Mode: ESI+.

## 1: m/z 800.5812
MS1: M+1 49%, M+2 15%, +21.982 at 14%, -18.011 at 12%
strong (>30%): 184.0720 [C5H15NO4P+]
weak (<5%): 86.0959 185.0754 782.5644
Tentative composition C44H83NO9P+. Class: Glycerophospholipids. It comes off at 518 s. Collision energy 27.

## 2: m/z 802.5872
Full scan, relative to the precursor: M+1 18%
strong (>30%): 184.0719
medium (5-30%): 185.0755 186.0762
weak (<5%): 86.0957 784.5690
Tentative composition C44H83NO9P+. What was isolated is the M+2 isotope of that ion. It comes off at 528 s. Collision energy 27.

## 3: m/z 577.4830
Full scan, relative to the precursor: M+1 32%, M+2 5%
strong (>30%): 95.0849 [C7H11+] 265.2501 [C18H33O+] 277.2140 [C18H29O2+] 295.2243 [C18H31O3+]
medium (5-30%): 81.0694 [C6H9+] 89.0593 97.1006 [C7H13+] 109.1005 [C8H13+] 121.1003 [C9H13+] 125.0954 [C8H13O+] 135.1160 [C10H15+] 149.1314 [C11H17+] 177.1259 [C12H17O+] 189.1109 [C9H17O4+]
Tentative composition C36H65O5+. A better scan would help confirm this. It comes off at 526 s. Collision energy 27.

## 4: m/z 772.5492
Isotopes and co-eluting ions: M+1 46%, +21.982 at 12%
strong (>30%): 184.0719 [C5H15NO4P+]
medium (5-30%): 772.5427 [C42H79NO9P+ (precursor)]
weak (<5%): 86.0959
Probably PC 34:3;O, C42H78NO9P, as [M+H]+. It comes off at 520 s. Collision energy 27.

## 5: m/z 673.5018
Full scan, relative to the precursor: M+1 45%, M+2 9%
strong (>30%): 673.4962 [C39H70NaO7+ (precursor)]
medium (5-30%): 337.2323 [C18H34NaO4+]
weak (<5%): 337.2708 [C21H37O3+] 393.2581 [C21H38NaO5+]
Likely formula C39H70O7 ([M+Na]+, ion C39H70NaO7+). It comes off at 519 s. Collision energy 27.

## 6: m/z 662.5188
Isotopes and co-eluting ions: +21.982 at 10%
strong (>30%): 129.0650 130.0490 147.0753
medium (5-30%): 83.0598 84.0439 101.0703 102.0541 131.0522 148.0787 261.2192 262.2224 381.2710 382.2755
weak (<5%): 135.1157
Likely formula C39H68N2O6 ([M+H]+, ion C39H69N2O6+). What was isolated is the M+1 isotope of that ion. It comes off at 526 s. Collision energy 27.

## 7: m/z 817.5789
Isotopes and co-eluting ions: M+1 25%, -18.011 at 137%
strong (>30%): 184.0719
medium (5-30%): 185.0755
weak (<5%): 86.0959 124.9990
Probably PC 36:3;O2, C44H82NO10P, as [M+H]+. What was isolated is the M+1 isotope of that ion. It comes off at 522 s. Collision energy 27.

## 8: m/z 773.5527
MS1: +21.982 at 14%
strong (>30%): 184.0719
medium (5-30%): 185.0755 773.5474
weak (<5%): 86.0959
Probably PC 34:3;O, C42H78NO9P, as [M+H]+. What was isolated is the M+1 isotope of that ion. It comes off at 519 s. Collision energy 27.

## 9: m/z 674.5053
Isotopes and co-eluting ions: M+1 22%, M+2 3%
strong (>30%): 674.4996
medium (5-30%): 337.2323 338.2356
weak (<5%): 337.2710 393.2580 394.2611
Tentative composition C39H70NaO7+. What was isolated is the M+1 isotope of that ion. It comes off at 522 s. Collision energy 27.

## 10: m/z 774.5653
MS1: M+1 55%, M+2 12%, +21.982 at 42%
strong (>30%): 184.0720 [C5H15NO4P+]
weak (<5%): 86.0959 185.0754 599.4988 756.5475
Likely formula C42H80NO9P ([M+H]+, ion C42H81NO9P+). It comes off at 518 s. Collision energy 27.

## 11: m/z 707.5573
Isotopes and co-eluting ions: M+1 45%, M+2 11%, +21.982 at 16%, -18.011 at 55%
strong (>30%): 129.0650 [C5H9N2O2+] 130.0490 [C5H8NO3+] 147.0754 [C5H11N2O3+] 261.2193 [C18H29O+] 279.2297 [C18H31O2+]
medium (5-30%): 83.0599 [C4H7N2+] 84.0439 [C4H6NO+] 101.0703 [C4H9N2O+] 102.0543 [C4H8NO2+] 149.1314 [C11H17+] 243.2089 [C18H27+] 296.2561 [C18H34NO2+] 390.2611 [C23H36NO4+] 407.2874 [C23H39N2O4+]
Tentative composition C41H75N2O7+. It comes off at 524 s. Collision energy 27.

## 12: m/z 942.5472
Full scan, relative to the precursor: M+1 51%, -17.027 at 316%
strong (>30%): 337.2710 [C21H37O3+]
weak (<5%): 95.0850
Tentative composition C45H86NO15P2+. Another ion of the same compound would help confirm this. It comes off at 524 s. Collision energy 27.

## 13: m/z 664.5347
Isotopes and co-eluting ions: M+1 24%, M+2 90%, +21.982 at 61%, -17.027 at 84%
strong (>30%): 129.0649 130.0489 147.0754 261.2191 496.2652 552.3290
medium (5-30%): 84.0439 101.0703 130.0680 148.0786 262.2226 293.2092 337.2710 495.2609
Likely formula C39H70N2O6 ([M+H]+, ion C39H71N2O6+). Class: Carboxylic acids and derivatives. What was isolated is the M+1 isotope of that ion. It comes off at 530 s. Collision energy 27.

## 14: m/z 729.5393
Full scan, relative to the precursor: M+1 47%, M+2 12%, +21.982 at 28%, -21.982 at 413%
strong (>30%): 729.5335 [C41H74N2NaO7+ (precursor)]
medium (5-30%): 447.2793 [C23H40N2NaO5+]
weak (<5%): 81.0580 81.0611 151.0466 [C5H8N2NaO2+] 169.0568 [C5H10N2NaO3+] 184.0716 [C10H11NNaO+] 429.2687 [C23H38N2NaO4+] 430.2528 [C23H37NNaO5+] 582.4821 583.4660 601.4743 711.5240 [C41H72N2NaO6+] 712.5067 [C41H71NNaO7+]
Likely formula C41H74N2O7 ([M+Na]+, ion C41H74N2NaO7+). It comes off at 520 s. Collision energy 27.

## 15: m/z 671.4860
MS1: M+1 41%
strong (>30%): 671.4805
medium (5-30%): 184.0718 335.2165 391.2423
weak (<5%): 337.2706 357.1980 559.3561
Ranked ion formulas (unconfirmed): C39H68NaO7+ 0.36. It comes off at 529 s. Collision energy 27.

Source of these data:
Organism: Helicoverpa armigera
Mass spectrometer: Thermo Fusion Tribrid Orbitrap
Sample: treatment: artificial diet with rCanPI-7 protease inhibitor; time: late response (48 h); medium: artificial diet; method: positive mode; material: whole larvae; sample source: Late
Data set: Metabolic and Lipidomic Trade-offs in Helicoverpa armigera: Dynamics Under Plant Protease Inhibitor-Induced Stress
